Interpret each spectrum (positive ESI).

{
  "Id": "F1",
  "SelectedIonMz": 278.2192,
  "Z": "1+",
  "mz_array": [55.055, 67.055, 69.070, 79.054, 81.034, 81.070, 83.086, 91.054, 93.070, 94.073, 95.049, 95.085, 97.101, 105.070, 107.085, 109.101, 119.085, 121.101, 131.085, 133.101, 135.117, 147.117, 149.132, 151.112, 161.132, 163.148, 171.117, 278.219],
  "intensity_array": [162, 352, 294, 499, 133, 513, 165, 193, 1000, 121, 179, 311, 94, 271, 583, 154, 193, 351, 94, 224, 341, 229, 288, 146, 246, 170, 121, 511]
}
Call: Ion formula C18H29O2+; adduct and structure open. What was isolated is the M+1 isotope of that ion. Estimated probability 0.91. Observed at 458 s.

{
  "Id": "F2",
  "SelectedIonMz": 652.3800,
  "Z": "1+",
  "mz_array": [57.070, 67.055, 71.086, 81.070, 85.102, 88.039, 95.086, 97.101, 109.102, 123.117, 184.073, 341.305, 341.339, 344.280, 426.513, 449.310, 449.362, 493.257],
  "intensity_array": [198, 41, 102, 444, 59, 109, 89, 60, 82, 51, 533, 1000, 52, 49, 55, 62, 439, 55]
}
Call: A weak lead: PS 25:1;O, C31H58NO11P, [M+H]+. This scan alone may not settle the call. Estimated probability 0.70. Observed at 454 s.
Assigned peaks: m/z 493.257 C23H42O9P+; m/z 449.362 C28H49O4+; m/z 449.310 C23H45O8+; m/z 344.280 C19H38NO4+; m/z 341.305 C21H41O3+; m/z 184.073 C5H15NO4P+; m/z 123.117 C9H15+; m/z 109.102 C8H13+; m/z 97.101 C7H13+; m/z 95.086 C7H11+; m/z 88.039 C3H6NO2+; m/z 85.102 C6H13+; m/z 81.070 C6H9+; m/z 71.086 C5H11+; m/z 67.055 C5H7+; m/z 57.070 C4H9+

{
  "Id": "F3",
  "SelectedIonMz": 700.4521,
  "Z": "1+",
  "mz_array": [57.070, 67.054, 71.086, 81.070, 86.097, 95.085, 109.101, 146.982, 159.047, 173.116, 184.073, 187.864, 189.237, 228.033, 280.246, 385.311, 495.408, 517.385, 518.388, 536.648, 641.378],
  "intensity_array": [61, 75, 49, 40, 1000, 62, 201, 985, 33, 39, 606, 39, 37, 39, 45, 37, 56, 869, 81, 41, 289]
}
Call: A weak lead: PC 27:1;O, C35H68NO9P, [M+Na]+. Estimated probability 0.62. Observed at 474 s.
Assigned peaks: m/z 641.378 C32H59NaO9P+ loss of C3H9N; m/z 517.385 C30H54NaO5+; m/z 146.982 C2H5NaO4P+; m/z 109.101 C8H13+; m/z 95.085 C7H11+; m/z 86.097 C5H12N+; m/z 81.070 C6H9+; m/z 71.086 C5H11+; m/z 67.054 C5H7+; m/z 57.070 C4H9+

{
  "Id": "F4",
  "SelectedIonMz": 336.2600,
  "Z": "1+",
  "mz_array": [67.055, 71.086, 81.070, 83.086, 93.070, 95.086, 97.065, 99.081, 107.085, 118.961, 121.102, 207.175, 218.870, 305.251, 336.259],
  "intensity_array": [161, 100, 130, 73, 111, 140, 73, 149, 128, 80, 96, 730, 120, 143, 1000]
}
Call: Low-mass fragments fit 121.102 C9H13+, 107.085 C8H11+, 99.081 C6H11O+, 97.065 C6H9O+, 95.086 C7H11+, 93.070 C7H9+, 81.070 C6H9+, 71.086 C5H11+, 67.055 C5H7+. Observed at 487 s.

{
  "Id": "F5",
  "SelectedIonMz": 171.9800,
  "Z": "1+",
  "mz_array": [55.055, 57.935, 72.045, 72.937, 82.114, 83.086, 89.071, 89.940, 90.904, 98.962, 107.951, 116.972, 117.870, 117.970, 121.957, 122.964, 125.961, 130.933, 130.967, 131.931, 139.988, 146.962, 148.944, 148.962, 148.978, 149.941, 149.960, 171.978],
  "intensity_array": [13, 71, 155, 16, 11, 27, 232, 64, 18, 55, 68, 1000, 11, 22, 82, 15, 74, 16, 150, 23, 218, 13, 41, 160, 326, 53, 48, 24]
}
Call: Likely inorganic or metal-containing ion. This scan alone may not settle the call. Estimated probability 0.78. Observed at 484 s.

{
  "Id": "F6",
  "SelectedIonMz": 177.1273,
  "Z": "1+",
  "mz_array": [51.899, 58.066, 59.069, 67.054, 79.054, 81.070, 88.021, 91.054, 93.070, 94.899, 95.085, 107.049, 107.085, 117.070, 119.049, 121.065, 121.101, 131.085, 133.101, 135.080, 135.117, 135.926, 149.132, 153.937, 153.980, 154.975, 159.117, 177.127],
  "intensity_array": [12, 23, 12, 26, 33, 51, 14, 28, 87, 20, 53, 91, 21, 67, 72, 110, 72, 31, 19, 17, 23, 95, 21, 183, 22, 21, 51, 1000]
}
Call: Ion formula C12H17O+; adduct and structure open. Estimated probability 1.00. Observed at 458 s.
Assigned peaks: m/z 177.127 precursor; m/z 159.117 C12H15+ loss of H2O; m/z 149.132 C11H17+ loss of CO; m/z 135.117 C10H15+ loss of C2H2O; m/z 135.080 C9H11O+ loss of C3H6; m/z 133.101 C10H13+ loss of C2H4O; m/z 131.085 C10H11+ loss of C2H6O; m/z 121.101 C9H13+ loss of C3H4O; m/z 121.065 C8H9O+ loss of C4H8; m/z 119.049 C8H7O+ loss of C4H10; m/z 117.070 C9H9+ loss of C3H8O; m/z 107.085 C8H11+ loss of C4H6O; m/z 107.049 C7H7O+ loss of C5H10; m/z 95.085 C7H11+ loss of C5H6O; m/z 93.070 C7H9+ loss of C5H8O; m/z 91.054 C7H7+ loss of C5H10O; m/z 81.070 C6H9+ loss of C6H8O; m/z 79.054 C6H7+ loss of C6H10O; m/z 67.054 C5H7+

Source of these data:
Source: Mus musculus
Mass spectrometer: Q Exactive
Study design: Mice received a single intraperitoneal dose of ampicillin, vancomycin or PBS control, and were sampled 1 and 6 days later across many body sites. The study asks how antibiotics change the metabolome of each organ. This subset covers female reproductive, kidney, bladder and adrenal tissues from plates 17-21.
Extract: methanol-water (1:1)
Method: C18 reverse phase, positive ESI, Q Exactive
Sex: female
Material: kidney
Title: ABX 3D Mouse Plates 17-21
